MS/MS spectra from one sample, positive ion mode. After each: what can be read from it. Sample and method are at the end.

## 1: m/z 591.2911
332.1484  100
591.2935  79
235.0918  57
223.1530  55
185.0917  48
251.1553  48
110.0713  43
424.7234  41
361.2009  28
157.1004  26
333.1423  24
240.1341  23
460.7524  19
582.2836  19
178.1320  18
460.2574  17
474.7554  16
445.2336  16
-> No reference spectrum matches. Formula: undetermined. Neutral losses: C6H10O4 to 445.2336. Low-mass fragments fit 157.1004 C12H13+. Observed at 128 s.

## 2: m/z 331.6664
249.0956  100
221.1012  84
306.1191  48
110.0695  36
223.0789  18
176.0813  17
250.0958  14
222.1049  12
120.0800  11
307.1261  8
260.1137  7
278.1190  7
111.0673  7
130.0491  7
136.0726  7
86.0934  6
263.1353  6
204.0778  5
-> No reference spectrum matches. Formula: undetermined. Low-mass fragments fit 130.0491 C5H8NO3+, 120.0800 C8H10N+. Observed at 163 s.

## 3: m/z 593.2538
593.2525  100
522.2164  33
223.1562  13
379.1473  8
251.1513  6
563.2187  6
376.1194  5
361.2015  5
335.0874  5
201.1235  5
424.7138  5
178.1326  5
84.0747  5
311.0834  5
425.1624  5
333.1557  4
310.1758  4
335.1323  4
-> Likely formula C24H38N6O10 ([M+Na]+, ion C24H38N6NaO10+). Another ion of the same compound would help confirm this. Observed at 123 s.

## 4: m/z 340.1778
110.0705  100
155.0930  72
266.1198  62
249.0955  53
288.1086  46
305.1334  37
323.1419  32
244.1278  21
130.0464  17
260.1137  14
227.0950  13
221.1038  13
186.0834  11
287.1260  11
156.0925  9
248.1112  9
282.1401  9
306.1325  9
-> Reads as metal adduct ion. Observed at 68 s.

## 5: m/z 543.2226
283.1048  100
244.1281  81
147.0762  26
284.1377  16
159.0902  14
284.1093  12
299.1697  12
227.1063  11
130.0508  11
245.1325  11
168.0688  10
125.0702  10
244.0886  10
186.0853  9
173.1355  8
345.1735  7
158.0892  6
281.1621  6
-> Ion formula probably C28H32N4NaO6+. A better scan would help confirm this. Observed at 117 s.

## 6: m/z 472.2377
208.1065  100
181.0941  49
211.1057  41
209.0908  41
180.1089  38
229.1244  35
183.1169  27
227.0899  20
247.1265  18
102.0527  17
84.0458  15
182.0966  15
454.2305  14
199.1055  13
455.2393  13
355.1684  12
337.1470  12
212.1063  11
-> Ion formula probably C20H34N5O8+. A better scan would help confirm this. Observed at 69 s.

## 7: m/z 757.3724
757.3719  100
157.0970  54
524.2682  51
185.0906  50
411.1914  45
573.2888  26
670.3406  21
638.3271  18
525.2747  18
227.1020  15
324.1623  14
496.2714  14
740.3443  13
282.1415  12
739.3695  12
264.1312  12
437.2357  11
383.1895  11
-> Likely formula C32H52N8O13 ([M+H]+, ion C32H53N8O13+). Observed at 172 s.

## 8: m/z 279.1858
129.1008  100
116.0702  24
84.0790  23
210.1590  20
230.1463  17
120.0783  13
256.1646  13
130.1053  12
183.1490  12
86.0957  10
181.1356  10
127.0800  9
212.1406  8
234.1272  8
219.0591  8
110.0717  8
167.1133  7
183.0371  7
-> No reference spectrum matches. Formula: undetermined. Low-mass fragments fit 116.0702 C5H10NO2+, 86.0957 C5H12N+, 84.0790 C5H10N+. Commonly read as 84.0790 (lysine or pipecolate immonium), though other structures fit. Observed at 154 s.

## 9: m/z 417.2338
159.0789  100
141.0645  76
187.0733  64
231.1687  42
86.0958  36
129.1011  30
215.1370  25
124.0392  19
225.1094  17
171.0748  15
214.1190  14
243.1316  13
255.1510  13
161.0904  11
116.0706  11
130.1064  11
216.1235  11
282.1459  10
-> Likely formula C18H32N4O7 ([M+H]+, ion C18H33N4O7+). A better scan would help confirm this. Observed at 149 s.

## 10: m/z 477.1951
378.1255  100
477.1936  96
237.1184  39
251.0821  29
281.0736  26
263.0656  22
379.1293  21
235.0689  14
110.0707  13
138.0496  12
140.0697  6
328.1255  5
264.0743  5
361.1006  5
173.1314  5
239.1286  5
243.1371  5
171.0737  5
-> Likely formula C20H30N4O8 ([M+Na]+, ion C20H30N4NaO8+). Class: Polypeptides. A better scan would help confirm this. Observed at 150 s.
Candidates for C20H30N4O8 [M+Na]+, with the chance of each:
  20% CC(C)C(NC(=O)C1CCCN1C(=O)C(CCC(=O)O)NC(=O)C1CCC(=O)N1)C(=O)O (in silico)
  80% not listed

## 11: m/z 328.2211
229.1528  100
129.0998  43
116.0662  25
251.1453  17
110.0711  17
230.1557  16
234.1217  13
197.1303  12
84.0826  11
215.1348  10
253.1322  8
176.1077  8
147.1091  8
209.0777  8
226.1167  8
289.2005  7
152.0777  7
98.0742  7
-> Ion formula probably C16H30N3O4+. Observed at 162 s.
Candidates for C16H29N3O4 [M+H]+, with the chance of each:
  30% Diprotin B, CC(C)CC(NC(=O)C1CCCN1C(=O)C(N)C(C)C)C(=O)O
  7% CCC(C)C(NC(=O)C1CCCN1C(=O)C(N)C(C)C)C(=O)O
  63% not listed

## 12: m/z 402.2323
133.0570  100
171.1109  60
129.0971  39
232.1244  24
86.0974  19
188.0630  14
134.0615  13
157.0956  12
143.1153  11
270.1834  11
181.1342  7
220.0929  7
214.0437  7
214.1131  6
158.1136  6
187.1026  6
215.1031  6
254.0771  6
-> Likely formula C17H31N5O6 ([M+H]+, ion C17H32N5O6+). A better scan would help confirm this. Observed at 66 s.

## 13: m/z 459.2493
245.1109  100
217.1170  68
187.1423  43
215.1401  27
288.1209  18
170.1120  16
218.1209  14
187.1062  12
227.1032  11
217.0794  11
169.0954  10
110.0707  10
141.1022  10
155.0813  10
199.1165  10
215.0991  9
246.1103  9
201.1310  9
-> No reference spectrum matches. Formula: undetermined. Low-mass fragments fit 141.1022 C7H13N2O+. Observed at 100 s.

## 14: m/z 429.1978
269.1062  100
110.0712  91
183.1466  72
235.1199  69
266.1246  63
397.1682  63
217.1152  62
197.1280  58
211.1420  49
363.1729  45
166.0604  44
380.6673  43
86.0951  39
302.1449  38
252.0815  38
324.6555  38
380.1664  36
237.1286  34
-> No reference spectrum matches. Formula: undetermined. Neutral losses: CH4O to 397.1682. Low-mass fragments fit 86.0951 C5H12N+. Commonly read as 86.0951 (leucine or isoleucine immonium), though other structures fit. Observed at 173 s.

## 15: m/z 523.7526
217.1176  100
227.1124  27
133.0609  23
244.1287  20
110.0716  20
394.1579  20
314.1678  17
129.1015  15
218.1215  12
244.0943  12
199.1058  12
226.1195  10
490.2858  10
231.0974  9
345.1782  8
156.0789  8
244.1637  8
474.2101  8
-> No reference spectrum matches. Formula: undetermined. Observed at 170 s.

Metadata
Organism or sample type: Staphylococcus aureus
Instrument: impact
Medium: RPMI + 10% LB
Strain: D712
Method: positive polarity, MS2
Time: 4.00 h
Dataset: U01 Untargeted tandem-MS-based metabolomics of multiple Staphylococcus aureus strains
